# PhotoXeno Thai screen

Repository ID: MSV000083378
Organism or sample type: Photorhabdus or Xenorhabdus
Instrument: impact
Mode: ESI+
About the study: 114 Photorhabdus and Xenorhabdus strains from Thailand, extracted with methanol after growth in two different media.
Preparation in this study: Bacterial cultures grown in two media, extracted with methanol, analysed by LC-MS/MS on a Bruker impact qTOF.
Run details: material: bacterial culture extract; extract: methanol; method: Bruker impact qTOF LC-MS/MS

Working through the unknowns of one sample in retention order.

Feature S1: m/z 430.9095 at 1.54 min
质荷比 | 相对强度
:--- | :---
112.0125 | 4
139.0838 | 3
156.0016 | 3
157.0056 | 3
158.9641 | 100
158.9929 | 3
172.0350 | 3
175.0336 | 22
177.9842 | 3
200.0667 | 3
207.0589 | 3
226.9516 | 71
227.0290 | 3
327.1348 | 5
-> Likely inorganic or metal-containing ion.

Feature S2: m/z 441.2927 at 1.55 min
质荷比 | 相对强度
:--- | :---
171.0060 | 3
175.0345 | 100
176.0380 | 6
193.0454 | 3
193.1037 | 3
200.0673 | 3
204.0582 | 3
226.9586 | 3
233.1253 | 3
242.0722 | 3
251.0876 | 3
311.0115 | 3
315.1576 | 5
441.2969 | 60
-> Best ion formula, uncertain: C26H42NaO4+. This spectrum alone may not be enough to confirm it.
Candidates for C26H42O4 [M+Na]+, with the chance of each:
- 0.28 Diisononyl phthalate, CC(C)CCCCCCOC(=O)c1ccccc1C(=O)OCCCCCCC(C)C
- 0.06 Bis(3,5,5-trimethylhexyl) phthalate, CC(CCOC(=O)c1ccccc1C(=O)OCCC(C)CC(C)(C)C)CC(C)(C)C
- 0.04 bis(2,4-dimethylheptyl) benzene-1,2-dicarboxylate, CCCC(C)CC(C)COC(=O)c1ccccc1C(=O)OCC(C)CC(C)CCC
- 0.03 Dinonyl phthalate, CCCCCCCCCOC(=O)c1ccccc1C(=O)OCCCCCCCCC
- 0.59 other
Peak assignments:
- m/z 441.2969 precursor
- m/z 315.1576 C17H24NaO4+
- m/z 175.0345 C8H8NaO3+

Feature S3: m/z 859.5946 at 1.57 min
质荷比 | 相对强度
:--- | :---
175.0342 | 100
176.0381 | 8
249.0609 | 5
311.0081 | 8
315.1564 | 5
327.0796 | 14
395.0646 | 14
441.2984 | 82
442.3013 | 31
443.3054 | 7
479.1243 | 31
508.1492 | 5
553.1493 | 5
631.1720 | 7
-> Best ion formula, uncertain: C52H84NaO8+. This scan alone may not settle the call.
Candidates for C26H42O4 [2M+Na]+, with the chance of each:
- 0.21 Diisononyl phthalate, CC(C)CCCCCCOC(=O)c1ccccc1C(=O)OCCCCCCC(C)C
- 0.08 bis(2,4-dimethylheptyl) benzene-1,2-dicarboxylate, CCCC(C)CC(C)COC(=O)c1ccccc1C(=O)OCC(C)CC(C)CCC
- 0.07 Bis(3,5,5-trimethylhexyl) phthalate, CC(CCOC(=O)c1ccccc1C(=O)OCCC(C)CC(C)(C)C)CC(C)(C)C
- 0.04 Dinonyl phthalate, CCCCCCCCCOC(=O)c1ccccc1C(=O)OCCCCCCCCC
- 0.03 bis(2,6-dimethylheptyl) benzene-1,2-dicarboxylate, CC(C)CCCC(C)COC(=O)c1ccccc1C(=O)OCC(C)CCCC(C)C
- 0.57 other
Peak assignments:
- m/z 249.0609 C9H13O8+
- m/z 175.0342 C8H8NaO3+

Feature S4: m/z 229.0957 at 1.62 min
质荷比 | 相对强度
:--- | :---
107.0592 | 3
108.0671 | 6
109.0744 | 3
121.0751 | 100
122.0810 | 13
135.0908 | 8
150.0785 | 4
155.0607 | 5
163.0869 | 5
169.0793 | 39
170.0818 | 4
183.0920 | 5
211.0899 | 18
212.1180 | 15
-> Best ion formula, uncertain: C13H13N2O2+.
Peak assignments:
- m/z 183.0920 C12H11N2+ loss of CH2O2
- m/z 163.0869 C9H11N2O+ loss of C4H2O
- m/z 155.0607 C10H7N2+ loss of C3H6O2
- m/z 121.0751 C7H9N2+

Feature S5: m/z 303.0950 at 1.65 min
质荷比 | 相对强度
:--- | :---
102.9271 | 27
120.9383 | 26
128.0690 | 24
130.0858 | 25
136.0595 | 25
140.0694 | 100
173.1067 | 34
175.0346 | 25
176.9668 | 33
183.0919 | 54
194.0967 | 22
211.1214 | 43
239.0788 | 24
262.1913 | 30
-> Precursor loses CH2O2 + H2O to 239.0788.

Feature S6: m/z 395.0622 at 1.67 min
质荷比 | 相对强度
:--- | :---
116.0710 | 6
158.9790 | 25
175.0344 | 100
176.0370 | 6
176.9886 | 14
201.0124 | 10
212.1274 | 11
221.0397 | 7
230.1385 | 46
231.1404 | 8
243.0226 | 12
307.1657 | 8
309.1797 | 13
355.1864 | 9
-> Small ions: 116.0710 C5H10NO2+. Candidate ion formulas, none certain: C18H20ClN2O2S2+ (score 0.12, explains 79%).

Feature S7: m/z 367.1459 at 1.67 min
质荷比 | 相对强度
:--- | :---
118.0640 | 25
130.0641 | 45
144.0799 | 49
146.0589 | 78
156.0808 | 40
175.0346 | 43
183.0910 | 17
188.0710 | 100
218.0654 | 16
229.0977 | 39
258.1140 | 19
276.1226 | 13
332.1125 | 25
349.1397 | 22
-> Tentatively 1-beta-D-Glucopyranosyl-L-tryptophan, NC(Cc1cn(C2OC(CO)C(O)C(O)C2O)c2ccccc12)C(=O)O (C17H22N2O7, [M+H]+). Class: Nucleoside and nucleotide analogues.
Candidates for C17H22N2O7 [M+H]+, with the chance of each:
- 0.69 1-beta-D-Glucopyranosyl-L-tryptophan, NC(Cc1cn(C2OC(CO)C(O)C(O)C2O)c2ccccc12)C(=O)O
- 0.09 Tryptophan 2-C-mannoside, NC(Cc1c(C2OC(CO)C(O)C(O)C2O)[nH]c2ccccc12)C(=O)O
- 0.22 other
Peak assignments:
- m/z 349.1397 C17H21N2O6+ loss of H2O
- m/z 332.1125 C17H18NO6+ loss of H2O + NH3
- m/z 276.1226 C15H18NO4+ loss of C2H5NO3
- m/z 258.1140 C15H16NO3+
- m/z 229.0977 C13H13N2O2+
- m/z 218.0654 C8H12NO6+
- m/z 188.0710 C11H10NO2+
- m/z 183.0910 C12H11N2+
- m/z 175.0346 C5H7N2O5+
- m/z 156.0808 C11H10N+
- m/z 146.0589 C9H8NO+
- m/z 130.0641 C9H8N+
- m/z 118.0640 C8H8N+

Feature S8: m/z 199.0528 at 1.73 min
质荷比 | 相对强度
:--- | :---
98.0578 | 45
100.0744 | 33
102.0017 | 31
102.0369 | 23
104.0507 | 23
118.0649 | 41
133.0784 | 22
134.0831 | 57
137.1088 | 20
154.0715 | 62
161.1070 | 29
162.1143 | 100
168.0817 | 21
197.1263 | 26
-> No confident match or formula.

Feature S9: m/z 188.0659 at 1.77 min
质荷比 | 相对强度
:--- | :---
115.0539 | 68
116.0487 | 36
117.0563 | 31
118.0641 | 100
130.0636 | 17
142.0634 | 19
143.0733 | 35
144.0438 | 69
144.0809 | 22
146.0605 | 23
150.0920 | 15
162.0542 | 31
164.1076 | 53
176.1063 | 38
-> Likely Phenylalanine, NC(Cc1ccccc1)C(=O)O (C9H11NO2, [M+Na]+). Another ion of the same compound would help confirm this.
Peak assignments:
- m/z 146.0605 C9H8NO+ loss of H3NaO
- m/z 142.0634 C8H9NNa+ loss of CH2O2
- m/z 118.0641 C8H8N+ loss of CH3NaO2
- m/z 116.0487 C8H6N+ loss of CH5NaO2
- m/z 115.0539 C9H7+ loss of H4NNaO2

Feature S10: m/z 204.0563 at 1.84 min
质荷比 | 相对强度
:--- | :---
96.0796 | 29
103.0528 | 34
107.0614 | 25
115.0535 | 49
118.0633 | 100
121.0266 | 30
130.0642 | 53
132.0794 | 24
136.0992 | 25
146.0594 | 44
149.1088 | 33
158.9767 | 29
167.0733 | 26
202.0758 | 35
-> Candidate ion formulas, none certain: C12H11ClN+ (score 0.46, explains 49%).

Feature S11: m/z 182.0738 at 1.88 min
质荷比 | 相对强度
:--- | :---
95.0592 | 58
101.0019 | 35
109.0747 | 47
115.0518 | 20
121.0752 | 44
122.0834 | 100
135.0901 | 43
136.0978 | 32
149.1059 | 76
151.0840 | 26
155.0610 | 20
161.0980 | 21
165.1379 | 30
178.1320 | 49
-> Unknown.

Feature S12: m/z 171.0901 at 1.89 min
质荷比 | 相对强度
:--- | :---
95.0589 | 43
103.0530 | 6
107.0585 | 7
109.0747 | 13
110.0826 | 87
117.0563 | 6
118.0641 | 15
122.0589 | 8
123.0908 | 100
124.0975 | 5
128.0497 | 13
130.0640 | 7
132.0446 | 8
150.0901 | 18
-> Best ion formula, uncertain: C11H11N2+. Another ion of the same compound would help confirm this.

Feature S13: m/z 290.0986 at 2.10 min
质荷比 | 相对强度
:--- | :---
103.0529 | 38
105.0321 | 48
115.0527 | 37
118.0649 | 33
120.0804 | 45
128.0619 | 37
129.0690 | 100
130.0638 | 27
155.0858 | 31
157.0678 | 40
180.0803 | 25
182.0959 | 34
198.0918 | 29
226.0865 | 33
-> Reads as calcium adduct ion (CaC18H18O+).

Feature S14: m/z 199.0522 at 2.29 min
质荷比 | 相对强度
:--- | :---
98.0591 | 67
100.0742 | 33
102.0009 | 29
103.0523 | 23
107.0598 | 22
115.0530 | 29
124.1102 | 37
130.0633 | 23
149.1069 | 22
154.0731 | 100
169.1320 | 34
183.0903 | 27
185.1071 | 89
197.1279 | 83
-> No annotation.

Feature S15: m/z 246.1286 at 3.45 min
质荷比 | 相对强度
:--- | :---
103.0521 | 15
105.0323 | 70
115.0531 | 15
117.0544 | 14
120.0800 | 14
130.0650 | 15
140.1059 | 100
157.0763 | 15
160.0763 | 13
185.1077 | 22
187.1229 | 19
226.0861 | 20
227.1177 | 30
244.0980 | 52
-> No confident match or formula.
